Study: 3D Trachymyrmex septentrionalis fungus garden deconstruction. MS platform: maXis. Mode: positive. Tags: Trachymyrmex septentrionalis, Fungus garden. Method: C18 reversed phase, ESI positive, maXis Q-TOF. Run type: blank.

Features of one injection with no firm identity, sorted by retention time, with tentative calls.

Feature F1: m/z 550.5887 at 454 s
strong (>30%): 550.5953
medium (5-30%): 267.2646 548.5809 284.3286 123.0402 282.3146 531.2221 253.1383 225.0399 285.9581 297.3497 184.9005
Tentative composition C37H76NO+. A better scan would help confirm this.

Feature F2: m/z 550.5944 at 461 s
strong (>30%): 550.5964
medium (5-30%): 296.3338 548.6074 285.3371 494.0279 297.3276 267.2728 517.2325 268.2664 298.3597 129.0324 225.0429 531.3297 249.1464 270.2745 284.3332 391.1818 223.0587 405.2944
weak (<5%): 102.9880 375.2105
Tentative composition C37H76NO+. A better scan would help confirm this.

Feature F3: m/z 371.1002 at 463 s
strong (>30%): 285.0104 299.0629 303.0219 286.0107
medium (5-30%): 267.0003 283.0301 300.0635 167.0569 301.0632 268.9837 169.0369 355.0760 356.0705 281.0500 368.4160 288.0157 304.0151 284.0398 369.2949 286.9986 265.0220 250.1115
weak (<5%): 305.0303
Reads as siloxane background ion.

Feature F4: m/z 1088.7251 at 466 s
strong (>30%): 666.6388 [C42H84NO4+] 667.6443
medium (5-30%): 668.6570 [C42H86NO4+] 300.2930 282.2751
weak (<5%): 668.6160 [C41H83NO3P+] 669.6591 648.6558 685.6577 325.2205 378.3342 573.4962
Tentative composition C54H107NO18P+. Class: Sphingolipids.
Possible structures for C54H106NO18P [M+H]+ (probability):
  MIPC t18:0/24:0, CCCCCCCCCCCCCCCCCCCCCCC(O)C(=O)NC(COP(=O)(O)OC1C(O)C(O)C(O)C(O)C1OC1OC(CO)C(O)C(O)C1O)C(O)C(O)CCCCCCCCCCCCCC 0.15
  none of these 0.85

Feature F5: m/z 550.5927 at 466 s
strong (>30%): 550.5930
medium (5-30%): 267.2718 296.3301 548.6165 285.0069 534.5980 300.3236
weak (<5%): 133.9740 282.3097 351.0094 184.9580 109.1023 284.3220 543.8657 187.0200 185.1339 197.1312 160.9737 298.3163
Tentative composition C37H76NO+. A better scan would help confirm this.

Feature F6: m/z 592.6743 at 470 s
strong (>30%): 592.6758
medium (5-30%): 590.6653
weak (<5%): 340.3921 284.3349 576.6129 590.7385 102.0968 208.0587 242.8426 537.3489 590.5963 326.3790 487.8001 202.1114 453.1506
Tentative composition C41H86N+.

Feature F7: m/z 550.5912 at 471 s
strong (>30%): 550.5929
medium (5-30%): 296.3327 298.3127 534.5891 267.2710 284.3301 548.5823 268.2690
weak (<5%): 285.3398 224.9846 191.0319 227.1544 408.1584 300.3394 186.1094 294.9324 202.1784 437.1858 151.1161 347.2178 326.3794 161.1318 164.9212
Tentative composition C37H76NO+.

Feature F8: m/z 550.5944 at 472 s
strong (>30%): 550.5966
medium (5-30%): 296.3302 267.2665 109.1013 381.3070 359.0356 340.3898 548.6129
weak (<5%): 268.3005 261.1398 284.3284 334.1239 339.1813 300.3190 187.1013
Tentative composition C37H76NO+. A better scan would help confirm this.

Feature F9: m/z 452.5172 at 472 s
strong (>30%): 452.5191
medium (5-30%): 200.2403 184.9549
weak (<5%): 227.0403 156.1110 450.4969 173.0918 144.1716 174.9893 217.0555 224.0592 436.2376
Tentative composition C31H66N+. A better scan would help confirm this.

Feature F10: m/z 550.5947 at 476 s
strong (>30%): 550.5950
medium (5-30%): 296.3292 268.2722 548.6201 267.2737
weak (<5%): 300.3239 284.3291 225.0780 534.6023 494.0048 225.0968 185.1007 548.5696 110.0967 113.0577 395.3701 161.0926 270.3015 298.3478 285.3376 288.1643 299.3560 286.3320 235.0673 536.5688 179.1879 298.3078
Tentative composition C37H76NO+. A better scan would help confirm this.

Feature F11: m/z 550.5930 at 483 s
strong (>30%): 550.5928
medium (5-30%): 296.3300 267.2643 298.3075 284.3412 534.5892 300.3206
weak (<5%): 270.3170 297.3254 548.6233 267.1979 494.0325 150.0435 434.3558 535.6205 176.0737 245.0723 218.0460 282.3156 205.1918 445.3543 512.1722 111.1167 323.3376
Tentative composition C37H76NO+. A better scan would help confirm this.

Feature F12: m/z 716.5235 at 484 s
strong (>30%): 575.4989 576.5026 [C36H66NO4+]
medium (5-30%): 621.4915 123.1169 [C9H15+] 577.5132 599.5067 282.2738 95.0859 [C7H11+] 245.2234 265.2538 [C18H33O+] 264.2430 296.2869 264.2736 337.2710 600.4969 622.4868 [C33H69NO7P+] 461.2029 142.9503 175.1525 98.1003 239.2384 [C16H31O+] 306.2833 176.9946 [C5H6O5P+] 164.1490 462.1957 300.8759 313.2763 [C19H37O3+]
weak (<5%): 193.1560 696.6613 240.2530 295.1462 [C16H24O3P+] 163.0823 337.1989 293.8651 120.9773 162.0830
Ion C39H75NO8P+, likely [M+H]+ of C39H74NO8P; structure open. Class: Glycerophospholipids.

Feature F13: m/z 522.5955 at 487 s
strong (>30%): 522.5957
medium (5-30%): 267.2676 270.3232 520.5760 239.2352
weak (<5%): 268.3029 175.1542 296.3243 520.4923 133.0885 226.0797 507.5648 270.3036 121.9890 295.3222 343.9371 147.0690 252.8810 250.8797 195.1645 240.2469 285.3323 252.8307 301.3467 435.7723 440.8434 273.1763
Tentative composition C36H76N+.

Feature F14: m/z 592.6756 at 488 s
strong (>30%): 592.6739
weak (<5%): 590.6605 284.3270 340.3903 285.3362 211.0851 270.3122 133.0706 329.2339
Composition C41H86N+; not identified further. A better scan would help confirm this.

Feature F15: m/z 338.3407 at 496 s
strong (>30%): 256.2636 [C16H34NO+]
medium (5-30%): 257.2664 338.3402 [C22H44NO+ precursor]
weak (<5%): 258.2687
Tentatively N-cyclohexylhexadecanamide, CCCCCCCCCCCCCCCC(=O)NC1CCCCC1 or a related isomer (C22H43NO, [M+H]+). A better scan would help confirm this.
Possible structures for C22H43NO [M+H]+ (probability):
  N-cyclohexylhexadecanamide, CCCCCCCCCCCCCCCC(=O)NC1CCCCC1 0.67
  none of these 0.33

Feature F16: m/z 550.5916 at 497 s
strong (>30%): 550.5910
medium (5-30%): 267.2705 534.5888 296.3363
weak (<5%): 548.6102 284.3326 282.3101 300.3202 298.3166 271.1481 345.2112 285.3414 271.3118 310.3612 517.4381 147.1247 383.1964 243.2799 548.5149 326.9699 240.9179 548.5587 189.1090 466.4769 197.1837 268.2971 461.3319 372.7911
Tentative composition C37H76NO+.
